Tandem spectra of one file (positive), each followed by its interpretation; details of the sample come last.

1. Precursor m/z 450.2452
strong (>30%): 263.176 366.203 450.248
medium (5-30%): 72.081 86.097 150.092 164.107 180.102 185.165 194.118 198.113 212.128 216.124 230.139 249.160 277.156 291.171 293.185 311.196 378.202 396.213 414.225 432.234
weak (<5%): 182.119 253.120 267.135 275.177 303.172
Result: Neutral losses: H2O to 432.234, 3 H2O to 396.213. Fragments with one fitting formula: 164.107 C10H14NO+, 150.092 C9H12NO+, 86.097 C5H12N+, 72.081 C4H10N+. It comes off at 0.6 min.

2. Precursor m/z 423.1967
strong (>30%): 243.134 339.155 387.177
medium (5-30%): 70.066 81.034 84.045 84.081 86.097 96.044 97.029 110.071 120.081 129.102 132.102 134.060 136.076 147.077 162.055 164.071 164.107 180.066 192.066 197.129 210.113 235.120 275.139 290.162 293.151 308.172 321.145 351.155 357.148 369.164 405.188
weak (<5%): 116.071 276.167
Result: Likely formula C17H30N2O10 ([M+H]+, ion C17H31N2O10+). Confidence 0.81. It comes off at 0.6 min.
Peaks:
- 405.188 C17H29N2O9+ (H2O lost)
- 387.177 C17H27N2O8+ (2 H2O lost)
- 351.155 C17H23N2O6+ (H8O4 lost)
- 339.155 C16H23N2O6+ (CH8O4 lost)
- 321.145 C16H21N2O5+
- 308.172 C13H26NO7+
- 293.151 C15H21N2O4+
- 275.139 C15H19N2O3+
- 243.134 C11H19N2O4+
- 210.113 C11H16NO3+
- 197.129 C10H17N2O2+
- 192.066 C10H10NO3+
- 180.066 C9H10NO3+
- 164.107 C10H14NO+
- 164.071 C9H10NO2+
- 162.055 C9H8NO2+
- 147.077 C5H11N2O3+
- 136.076 C8H10NO+
- 134.060 C8H8NO+
- 132.102 C6H14NO2+
- 129.102 C6H13N2O+
- 120.081 C8H10N+
- 116.071 C5H10NO2+
- 97.029 C5H5O2+
- 96.044 C5H6NO+
- 86.097 C5H12N+
- 84.081 C5H10N+
- 84.045 C4H6NO+
- 81.034 C5H5O+
- 70.066 C4H8N+

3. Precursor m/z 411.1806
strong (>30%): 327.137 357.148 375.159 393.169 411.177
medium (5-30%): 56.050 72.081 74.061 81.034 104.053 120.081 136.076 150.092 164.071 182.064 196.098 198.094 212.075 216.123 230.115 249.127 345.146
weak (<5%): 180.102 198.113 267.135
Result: Candidate ion formulas, none certain: C16H31N2O8S+ (97% of fragment height). Neutral losses: 2 H2O to 375.159, 3 H2O to 357.148, C6H10O5 to 249.127. Fragments with one fitting formula: 150.092 C9H12NO+, 136.076 C8H10NO+, 120.081 C8H10N+, 81.034 C5H5O+, 74.061 C3H8NO+, 72.081 C4H10N+. Possible markers: 120.081 (phenylalanine immonium). It comes off at 0.6 min.

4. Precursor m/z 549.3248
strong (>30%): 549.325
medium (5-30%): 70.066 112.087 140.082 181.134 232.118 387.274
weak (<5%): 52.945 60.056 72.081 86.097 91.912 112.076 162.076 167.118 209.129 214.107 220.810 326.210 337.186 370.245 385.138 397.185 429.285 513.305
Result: Likely formula C23H44N6O9 ([M+H]+, ion C23H45N6O9+). Confidence 0.85. It comes off at 0.7 min.
Peaks:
- 549.325 C23H45N6O9+ (precursor)
- 513.305 C23H41N6O7+ (2 H2O lost)
- 337.186 C15H29O8+
- 326.210 C18H30O5+•
- 232.118 C10H18NO5+
- 214.107 C10H16NO4+
- 209.129 C11H17N2O2+
- 181.134 C10H17N2O+
- 167.118 C9H15N2O+
- 162.076 C6H12NO4+
- 140.082 C6H10N3O+
- 112.087 C5H10N3+
- 112.076 C6H10NO+
- 86.097 C5H12N+
- 72.081 C4H10N+
- 70.066 C4H8N+

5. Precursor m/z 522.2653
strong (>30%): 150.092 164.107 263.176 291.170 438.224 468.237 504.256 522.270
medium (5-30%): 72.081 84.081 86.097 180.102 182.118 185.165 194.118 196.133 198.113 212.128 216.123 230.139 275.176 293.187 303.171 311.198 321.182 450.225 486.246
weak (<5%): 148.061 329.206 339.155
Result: Neutral losses: H2O to 504.256. Fragments with one fitting formula: 164.107 C10H14NO+, 150.092 C9H12NO+, 86.097 C5H12N+, 84.081 C5H10N+, 72.081 C4H10N+. Possible markers: 86.097 (leucine or isoleucine immonium). It comes off at 0.8 min.

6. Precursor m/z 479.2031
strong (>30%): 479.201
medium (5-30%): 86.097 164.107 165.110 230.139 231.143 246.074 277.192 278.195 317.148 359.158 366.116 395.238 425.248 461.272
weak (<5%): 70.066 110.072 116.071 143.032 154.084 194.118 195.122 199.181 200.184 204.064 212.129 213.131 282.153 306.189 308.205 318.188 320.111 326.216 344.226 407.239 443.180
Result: Ion formula probably C21H32N2NaO9+. Another ion of the same compound would help confirm this. It comes off at 1.7 min.

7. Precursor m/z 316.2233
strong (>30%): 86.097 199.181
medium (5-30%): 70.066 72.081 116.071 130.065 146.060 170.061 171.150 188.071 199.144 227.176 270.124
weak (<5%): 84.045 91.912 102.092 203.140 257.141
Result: Likely formula C15H29N3O4 ([M+H]+, ion C15H30N3O4+). This scan alone may not settle the call. Confidence 0.90. It comes off at 1.8 min.
Peaks:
- 227.176 C12H23N2O2+ (C3H7NO2 lost)
- 203.140 C9H19N2O3+
- 199.181 C11H23N2O+
- 199.144 C10H19N2O2+
- 171.150 C9H19N2O+
- 170.061 C11H8NO+
- 146.060 C9H8NO+
- 130.065 C9H8N+
- 116.071 C5H10NO2+
- 102.092 C5H12NO+
- 86.097 C5H12N+
- 84.045 C4H6NO+
- 72.081 C4H10N+
- 70.066 C4H8N+

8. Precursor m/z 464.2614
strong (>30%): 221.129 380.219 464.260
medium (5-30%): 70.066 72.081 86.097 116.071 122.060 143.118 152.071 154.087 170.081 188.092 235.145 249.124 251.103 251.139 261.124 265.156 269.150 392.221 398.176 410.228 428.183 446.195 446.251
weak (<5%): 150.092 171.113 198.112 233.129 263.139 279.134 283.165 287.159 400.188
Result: Candidate ion formulas, none certain: C20H38N3O9+ (84% of fragment height). Neutral losses: H2O to 446.251. Fragments with one fitting formula: 170.081 C8H12NO3+, 154.087 C8H12NO2+, 152.071 C8H10NO2+, 143.118 C7H15N2O+, 122.060 C7H8NO+, 116.071 C5H10NO2+, 86.097 C5H12N+, 72.081 C4H10N+, 70.066 C4H8N+. Possible markers: 86.097 (leucine or isoleucine immonium), 70.066 (proline immonium). It comes off at 2.0 min.

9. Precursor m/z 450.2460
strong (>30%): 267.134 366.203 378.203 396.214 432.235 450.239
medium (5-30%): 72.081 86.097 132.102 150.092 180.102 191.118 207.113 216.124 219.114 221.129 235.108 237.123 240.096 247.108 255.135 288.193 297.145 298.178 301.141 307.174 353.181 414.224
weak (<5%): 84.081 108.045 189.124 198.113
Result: Candidate ion formulas, none certain: C19H36N3O9+ (88% of fragment height). Neutral losses: H2O to 432.235, 3 H2O to 396.214. Fragments with one fitting formula: 150.092 C9H12NO+, 132.102 C6H14NO2+, 86.097 C5H12N+, 72.081 C4H10N+. It comes off at 2.2 min.

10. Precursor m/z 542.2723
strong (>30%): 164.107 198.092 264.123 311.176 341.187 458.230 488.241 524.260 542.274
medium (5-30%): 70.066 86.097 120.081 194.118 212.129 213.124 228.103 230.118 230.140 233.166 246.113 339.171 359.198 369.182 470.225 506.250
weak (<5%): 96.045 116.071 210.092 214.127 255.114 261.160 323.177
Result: Neutral losses: 3 H2O to 488.241. Fragments with one fitting formula: 164.107 C10H14NO+, 120.081 C8H10N+, 86.097 C5H12N+, 70.066 C4H8N+. Possible markers: 120.081 (phenylalanine immonium), 86.097 (leucine or isoleucine immonium). It comes off at 2.2 min.

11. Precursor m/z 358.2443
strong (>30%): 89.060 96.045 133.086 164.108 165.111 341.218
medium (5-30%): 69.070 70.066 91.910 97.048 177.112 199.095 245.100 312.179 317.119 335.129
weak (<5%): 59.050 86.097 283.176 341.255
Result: Composition C15H36NO8+; not identified further. This scan alone may not settle the call. Confidence 0.94. It comes off at 2.5 min.
Peaks:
- 341.218 C15H33O8+ (NH3 lost)
- 283.176 C12H27O7+ (C3H9NO lost)
- 177.112 C8H17O4+
- 164.108 C10H14NO+
- 133.086 C6H13O3+
- 89.060 C4H9O2+
- 69.070 C5H9+
- 59.050 C3H7O+

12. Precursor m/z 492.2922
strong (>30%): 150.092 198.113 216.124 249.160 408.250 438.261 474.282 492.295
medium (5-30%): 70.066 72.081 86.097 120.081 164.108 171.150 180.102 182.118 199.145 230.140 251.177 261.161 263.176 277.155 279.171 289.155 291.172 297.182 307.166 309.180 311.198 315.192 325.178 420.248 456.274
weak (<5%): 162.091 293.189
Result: Ion formula probably C22H42N3O9+. Confidence 0.68. It comes off at 2.5 min.
Peaks:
- 492.295 C22H42N3O9+ (precursor)
- 474.282 C22H40N3O8+ (H2O lost)
- 438.261 C22H36N3O6+ (3 H2O lost)
- 408.250 C21H34N3O5+ (CH8O4 lost)
- 315.192 C15H27N2O5+
- 311.198 C16H27N2O4+
- 297.182 C15H25N2O4+
- 263.176 C15H23N2O2+
- 261.161 C15H21N2O2+
- 251.177 C14H23N2O2+
- 249.160 C14H21N2O2+
- 230.140 C11H20NO4+
- 216.124 C10H18NO4+
- 199.145 C10H19N2O2+
- 198.113 C10H16NO3+
- 182.118 C10H16NO2+
- 180.102 C10H14NO2+
- 171.150 C9H19N2O+
- 164.108 C10H14NO+
- 162.091 C10H12NO+
- 150.092 C9H12NO+
- 120.081 C8H10N+
- 86.097 C5H12N+
- 72.081 C4H10N+
- 70.066 C4H8N+

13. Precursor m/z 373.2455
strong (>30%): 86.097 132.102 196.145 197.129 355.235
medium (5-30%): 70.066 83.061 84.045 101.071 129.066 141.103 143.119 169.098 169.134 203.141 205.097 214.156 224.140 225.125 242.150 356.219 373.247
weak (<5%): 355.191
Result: [M+H]+ of C17H32N4O5; a weak lead is Gln-Leu-Ile, CCC(C)C(NC(=O)C(CC(C)C)NC(=O)C(N)CCC(N)=O)C(=O)O or something close to it. Confidence 0.52. It comes off at 2.6 min.
Peaks:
- 373.247 C17H33N4O5+ (precursor)
- 356.219 C17H30N3O5+ (NH3 lost)
- 355.235 C17H31N4O4+ (H2O lost)
- 242.150 C11H20N3O3+
- 224.140 C11H18N3O2+
- 214.156 C10H20N3O2+
- 205.097 C11H13N2O2+
- 197.129 C10H17N2O2+
- 196.145 C10H18N3O+
- 169.134 C9H17N2O+
- 169.098 C8H13N2O2+
- 143.119 C7H15N2O+
- 141.103 C7H13N2O+
- 132.102 C6H14NO2+
- 129.066 C5H9N2O2+
- 101.071 C4H9N2O+
- 86.097 C5H12N+
- 84.045 C4H6NO+
- 83.061 C4H7N2+
- 70.066 C4H8N+
Ranked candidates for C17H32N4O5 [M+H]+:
- Gln-Ile-Leu, CCC(C)C(NC(=O)C(N)CCC(N)=O)C(=O)NC(CC(C)C)C(=O)O 8%
- Gln-Leu-Ile, CCC(C)C(NC(=O)C(CC(C)C)NC(=O)C(N)CCC(N)=O)C(=O)O 5%
- Gln-Leu-Leu, CC(C)CC(NC(=O)C(CC(C)C)NC(=O)C(N)CCC(N)=O)C(=O)O 5%
- something else 82%

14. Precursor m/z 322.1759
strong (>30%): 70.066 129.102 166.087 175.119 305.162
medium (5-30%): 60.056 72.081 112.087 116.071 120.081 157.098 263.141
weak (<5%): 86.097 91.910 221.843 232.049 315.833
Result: Fragments with one fitting formula: 157.098 C7H13N2O2+, 129.102 C6H13N2O+, 120.081 C8H10N+, 116.071 C5H10NO2+, 112.087 C5H10N3+, 72.081 C4H10N+, 70.066 C4H8N+. Possible markers: 120.081 (phenylalanine immonium), 70.066 (proline immonium). It comes off at 2.6 min.

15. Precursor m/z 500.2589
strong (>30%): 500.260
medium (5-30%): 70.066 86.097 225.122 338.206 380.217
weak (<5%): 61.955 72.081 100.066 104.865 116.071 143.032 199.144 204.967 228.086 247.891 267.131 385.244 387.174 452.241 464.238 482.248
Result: Ion formula probably C21H39N3NaO9+. Confidence 0.81. It comes off at 2.7 min.
Peaks:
- 500.260 C21H39N3NaO9+ (precursor)
- 482.248 C21H37N3NaO8+ (H2O lost)
- 387.174 C15H28N2NaO8+
- 385.244 C17H37O9+
- 380.217 C17H31N3NaO5+
- 338.206 C15H29N3NaO4+
- 267.131 C11H20N2NaO4+
- 225.122 C9H18N2NaO3+
- 199.144 C10H19N2O2+
- 143.032 C4H8NaO4+
- 116.071 C5H10NO2+
- 86.097 C5H12N+
- 72.081 C4H10N+
- 70.066 C4H8N+

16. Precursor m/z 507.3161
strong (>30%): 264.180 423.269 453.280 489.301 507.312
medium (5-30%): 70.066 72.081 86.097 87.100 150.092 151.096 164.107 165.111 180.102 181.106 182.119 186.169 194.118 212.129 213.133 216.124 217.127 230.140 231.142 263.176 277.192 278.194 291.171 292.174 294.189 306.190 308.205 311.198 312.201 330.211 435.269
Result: Fragments with one fitting formula: 164.107 C10H14NO+, 150.092 C9H12NO+, 86.097 C5H12N+, 72.081 C4H10N+, 70.066 C4H8N+. Possible markers: 86.097 (leucine or isoleucine immonium). It comes off at 2.9 min.

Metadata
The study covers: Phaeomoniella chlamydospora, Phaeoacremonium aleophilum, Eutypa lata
Instrument: Q Exactive
Sample: material: fungal culture extract
Dataset: Fungal Siderophores
Keywords: Wine, Fungus, Siderophore
MassIVE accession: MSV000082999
